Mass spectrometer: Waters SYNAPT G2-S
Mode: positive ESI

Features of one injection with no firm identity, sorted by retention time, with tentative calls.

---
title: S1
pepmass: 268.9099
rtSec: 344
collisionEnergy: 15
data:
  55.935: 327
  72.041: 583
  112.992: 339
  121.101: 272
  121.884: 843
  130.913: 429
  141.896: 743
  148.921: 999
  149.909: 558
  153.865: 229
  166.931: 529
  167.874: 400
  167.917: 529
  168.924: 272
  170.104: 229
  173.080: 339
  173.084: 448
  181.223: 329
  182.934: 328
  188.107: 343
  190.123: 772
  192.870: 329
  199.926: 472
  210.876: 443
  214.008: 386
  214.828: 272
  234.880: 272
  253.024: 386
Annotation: Formula: undetermined. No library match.

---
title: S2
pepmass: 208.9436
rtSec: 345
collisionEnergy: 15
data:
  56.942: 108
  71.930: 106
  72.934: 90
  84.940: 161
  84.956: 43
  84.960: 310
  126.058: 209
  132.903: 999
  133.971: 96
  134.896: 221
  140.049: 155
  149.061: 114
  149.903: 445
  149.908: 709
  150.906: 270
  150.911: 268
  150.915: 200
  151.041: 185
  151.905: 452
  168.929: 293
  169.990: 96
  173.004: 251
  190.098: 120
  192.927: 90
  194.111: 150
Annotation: Likely inorganic or metal-containing ion. This scan alone may not settle the call. Estimated probability 0.78.

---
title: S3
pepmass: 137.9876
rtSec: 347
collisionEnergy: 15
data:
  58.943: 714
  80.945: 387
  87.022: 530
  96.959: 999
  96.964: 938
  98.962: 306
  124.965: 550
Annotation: Likely inorganic or metal-containing ion. This scan alone may not settle the call. Estimated probability 0.78.

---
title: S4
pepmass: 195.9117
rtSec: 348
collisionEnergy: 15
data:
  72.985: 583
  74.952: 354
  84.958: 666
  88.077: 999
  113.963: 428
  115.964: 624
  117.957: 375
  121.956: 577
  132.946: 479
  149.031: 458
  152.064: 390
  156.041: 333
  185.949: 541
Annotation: Likely inorganic or metal-containing ion. This scan alone may not settle the call. Estimated probability 0.78.

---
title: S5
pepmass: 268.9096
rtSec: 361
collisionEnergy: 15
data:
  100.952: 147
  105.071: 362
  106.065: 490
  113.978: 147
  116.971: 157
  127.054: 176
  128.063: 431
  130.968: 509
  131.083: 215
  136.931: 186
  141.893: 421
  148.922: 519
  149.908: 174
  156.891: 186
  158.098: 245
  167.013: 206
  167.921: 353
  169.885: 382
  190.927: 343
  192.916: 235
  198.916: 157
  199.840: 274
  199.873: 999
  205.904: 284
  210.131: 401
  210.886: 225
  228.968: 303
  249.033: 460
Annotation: Formula: undetermined. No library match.

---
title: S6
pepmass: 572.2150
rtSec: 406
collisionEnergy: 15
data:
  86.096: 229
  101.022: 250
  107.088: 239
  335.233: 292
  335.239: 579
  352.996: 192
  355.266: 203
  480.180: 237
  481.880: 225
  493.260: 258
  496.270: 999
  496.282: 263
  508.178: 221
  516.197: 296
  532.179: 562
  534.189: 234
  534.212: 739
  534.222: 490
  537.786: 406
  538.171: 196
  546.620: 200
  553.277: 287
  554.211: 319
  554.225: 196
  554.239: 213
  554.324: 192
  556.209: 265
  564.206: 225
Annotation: Formula: undetermined. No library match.

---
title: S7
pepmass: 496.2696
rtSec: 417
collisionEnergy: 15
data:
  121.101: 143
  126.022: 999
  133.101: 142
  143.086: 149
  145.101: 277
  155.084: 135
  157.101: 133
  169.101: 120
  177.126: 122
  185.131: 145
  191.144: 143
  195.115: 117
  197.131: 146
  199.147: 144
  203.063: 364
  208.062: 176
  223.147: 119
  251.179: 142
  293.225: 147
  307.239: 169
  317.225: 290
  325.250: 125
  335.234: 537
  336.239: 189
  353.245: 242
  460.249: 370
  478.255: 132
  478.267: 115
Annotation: Likely formula C26H41NO6S ([M+H]+, ion C26H42NO6S+).

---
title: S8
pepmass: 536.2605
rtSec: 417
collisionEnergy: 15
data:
  148.004: 506  # C2H7NNaO3S+
  149.002: 29
  156.057: 42
  159.120: 33
  208.121: 33
  284.179: 32
  329.138: 28
  347.833: 44
  353.245: 26
  367.171: 34
  390.821: 34
  392.246: 26
  393.237: 274
  393.264: 26
  394.242: 111
  411.249: 448
  412.248: 69
  413.256: 38
  450.243: 80
  499.296: 62
  500.242: 28
  502.256: 54
  502.287: 27
  518.253: 999  # C26H41NNaO6S+ loss of H2O
  519.251: 329
  520.248: 85
  520.263: 47
  536.260: 80  # C26H43NNaO7S+ (precursor)
Annotation: [M+Na]+ of C26H43NO7S; a weak lead is CC(CCC(=O)NCCS(=O)(=O)O)C1CCC2C3C(O)CC4CC(O)CCC4(C)C3CC(=O)C12C or something close to it. Class: Steroids and steroid derivatives. Estimated probability 0.60.

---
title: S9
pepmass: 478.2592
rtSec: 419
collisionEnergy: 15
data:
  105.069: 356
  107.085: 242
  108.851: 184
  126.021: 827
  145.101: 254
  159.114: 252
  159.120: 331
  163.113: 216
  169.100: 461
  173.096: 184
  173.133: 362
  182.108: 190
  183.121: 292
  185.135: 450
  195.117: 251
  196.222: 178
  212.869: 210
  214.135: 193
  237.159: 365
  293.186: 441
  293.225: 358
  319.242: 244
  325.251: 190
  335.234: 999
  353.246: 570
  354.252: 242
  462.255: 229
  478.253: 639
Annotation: Formula: undetermined. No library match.

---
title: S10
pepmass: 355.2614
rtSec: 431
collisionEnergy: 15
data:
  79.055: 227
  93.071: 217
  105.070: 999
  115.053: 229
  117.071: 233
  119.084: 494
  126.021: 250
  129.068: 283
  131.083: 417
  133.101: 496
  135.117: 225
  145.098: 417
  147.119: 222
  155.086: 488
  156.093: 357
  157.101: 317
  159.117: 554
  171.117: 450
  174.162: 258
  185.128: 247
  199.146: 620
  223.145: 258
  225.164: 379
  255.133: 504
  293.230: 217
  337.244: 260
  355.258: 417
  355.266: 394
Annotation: The ion is C24H35O2+.

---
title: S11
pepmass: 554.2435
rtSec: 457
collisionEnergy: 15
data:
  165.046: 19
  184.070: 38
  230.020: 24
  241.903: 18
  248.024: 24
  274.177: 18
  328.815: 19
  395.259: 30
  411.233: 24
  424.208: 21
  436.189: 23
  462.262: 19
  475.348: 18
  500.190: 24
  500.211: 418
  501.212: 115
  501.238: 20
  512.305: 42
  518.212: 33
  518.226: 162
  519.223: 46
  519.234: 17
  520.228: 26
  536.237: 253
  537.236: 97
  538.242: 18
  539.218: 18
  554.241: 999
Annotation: Neutral losses: H2O to 536.237, 2 H2O to 518.226. Tentative formulas, best first: C27H37N3NaO8+ (score 0.27, explains 68%). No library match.

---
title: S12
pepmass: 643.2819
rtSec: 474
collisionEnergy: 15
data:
  142.077: 33
  149.074: 45
  157.100: 27
  171.117: 36
  176.942: 46
  203.054: 34
  216.181: 32
  234.026: 29
  265.009: 35
  283.019: 999  # C6H13NaO9P+
  284.021: 137
  288.072: 26
  300.931: 29
  361.274: 108  # C23H37O3+
  365.106: 46
  383.255: 38
  385.267: 44
  415.143: 29
  462.293: 29
  463.214: 29
  463.223: 34
  465.236: 27
  485.260: 46
  562.251: 29
  589.839: 46
  625.274: 33
  643.274: 257
  643.289: 337  # C29H49NaO12P+ (precursor)
Annotation: Likely the lipid LPI 20:4 (C29H49O12P, [M+Na]+). Estimated probability 0.84.

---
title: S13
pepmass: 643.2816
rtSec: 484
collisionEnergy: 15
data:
  91.054: 25
  95.084: 31
  129.067: 27
  133.104: 60
  160.163: 30
  169.097: 25
  171.118: 38
  172.150: 33
  203.054: 34
  262.127: 22
  265.007: 23
  283.018: 999  # C6H13NaO9P+
  284.017: 60
  361.274: 65  # C23H37O3+
  361.991: 43
  363.290: 24
  383.260: 39
  463.227: 27
  476.373: 40
  479.243: 24
  480.014: 22
  484.764: 25
  547.359: 25
  565.277: 25
  567.858: 22
  624.229: 23
  643.272: 210
  643.286: 251  # C29H49NaO12P+ (precursor)
Annotation: Tentatively the lipid LPI 20:4 (C29H49O12P, [M+Na]+). This scan alone may not settle the call. Estimated probability 0.62.

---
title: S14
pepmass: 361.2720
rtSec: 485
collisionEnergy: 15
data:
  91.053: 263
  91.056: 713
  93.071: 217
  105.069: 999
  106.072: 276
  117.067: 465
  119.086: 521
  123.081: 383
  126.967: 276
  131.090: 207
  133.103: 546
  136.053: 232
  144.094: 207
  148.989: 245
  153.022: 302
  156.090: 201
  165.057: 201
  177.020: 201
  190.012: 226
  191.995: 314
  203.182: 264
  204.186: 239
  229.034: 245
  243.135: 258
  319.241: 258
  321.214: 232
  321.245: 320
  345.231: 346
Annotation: Ion formula probably C23H37O3+. This scan alone may not settle the call. Much of the strong signal is not assigned to this ion.

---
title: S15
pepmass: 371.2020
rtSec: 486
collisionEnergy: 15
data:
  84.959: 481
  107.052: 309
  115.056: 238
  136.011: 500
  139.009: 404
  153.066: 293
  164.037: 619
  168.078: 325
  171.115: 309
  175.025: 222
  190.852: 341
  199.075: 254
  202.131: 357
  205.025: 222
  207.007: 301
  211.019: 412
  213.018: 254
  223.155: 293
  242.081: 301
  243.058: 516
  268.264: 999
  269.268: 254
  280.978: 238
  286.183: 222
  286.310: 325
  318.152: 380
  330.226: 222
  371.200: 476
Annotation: Formula: undetermined. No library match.

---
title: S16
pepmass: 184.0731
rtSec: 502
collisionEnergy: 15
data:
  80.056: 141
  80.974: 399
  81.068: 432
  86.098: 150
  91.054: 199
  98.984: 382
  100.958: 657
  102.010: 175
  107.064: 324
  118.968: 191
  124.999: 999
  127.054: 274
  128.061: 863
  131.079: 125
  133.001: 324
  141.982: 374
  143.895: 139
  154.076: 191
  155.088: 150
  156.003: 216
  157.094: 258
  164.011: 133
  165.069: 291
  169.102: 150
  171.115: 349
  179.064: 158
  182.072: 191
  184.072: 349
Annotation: Ion formula probably C5H15NO4P+. This scan alone may not settle the call. Much of the strong signal is not assigned to this ion.

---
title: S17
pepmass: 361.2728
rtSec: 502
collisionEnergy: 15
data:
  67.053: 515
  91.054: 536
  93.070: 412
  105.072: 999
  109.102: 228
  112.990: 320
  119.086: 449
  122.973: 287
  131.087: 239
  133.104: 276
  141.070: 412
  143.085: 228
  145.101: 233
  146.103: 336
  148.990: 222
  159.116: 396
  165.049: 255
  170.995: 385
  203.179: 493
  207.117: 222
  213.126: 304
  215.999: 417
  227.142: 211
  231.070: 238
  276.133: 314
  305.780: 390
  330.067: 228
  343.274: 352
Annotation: The ion is C23H37O3+. This scan alone may not settle the call. Much of the strong signal is not assigned to this ion.

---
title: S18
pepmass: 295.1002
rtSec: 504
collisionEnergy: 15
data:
  92.050: 28
  104.049: 32  # C7H6N+
  109.009: 22
  118.052: 23
  119.061: 36  # C7H7N2+
  129.045: 22
  131.059: 79
  132.066: 42
  133.076: 539  # C8H9N2+
  134.080: 43
  136.022: 403  # C7H6NS+
  137.023: 25
  146.071: 38  # C8H8N3+
  163.033: 780  # C8H7N2S+
  164.035: 79
  164.040: 119  # C8H8N2S+•
  165.029: 44
  221.089: 24
  221.095: 77
  222.102: 50  # C14H12N3+ loss of C2H3NS
  236.118: 280  # C15H14N3+ loss of CHNS
  237.124: 171
  261.113: 36  # C16H13N4+ loss of H2S
  262.116: 22
  263.127: 24
  278.078: 22
  280.080: 32
  295.100: 999  # C16H15N4S+ (precursor)
Annotation: Ion formula probably C16H15N4S+. Estimated probability 0.69.

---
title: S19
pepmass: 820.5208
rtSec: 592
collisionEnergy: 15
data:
  60.082: 16
  86.095: 50
  86.099: 22
  125.000: 47
  162.955: 28
  184.073: 651
  185.076: 29
  313.274: 19
  581.076: 23
  599.497: 26
  600.507: 19
  637.448: 64
  637.460: 37  # C39H66KO4+
  638.448: 21
  638.464: 14
  723.855: 13
  761.448: 456  # C39H72KNaO8P+ loss of C3H9N
  762.451: 259
  763.442: 51
  763.459: 47
  820.520: 999  # C42H81KNNaO8P+ (precursor)
Annotation: Ion formula probably C42H81KNNaO8P+. Another ion of the same compound would help confirm this. Estimated probability 0.54.
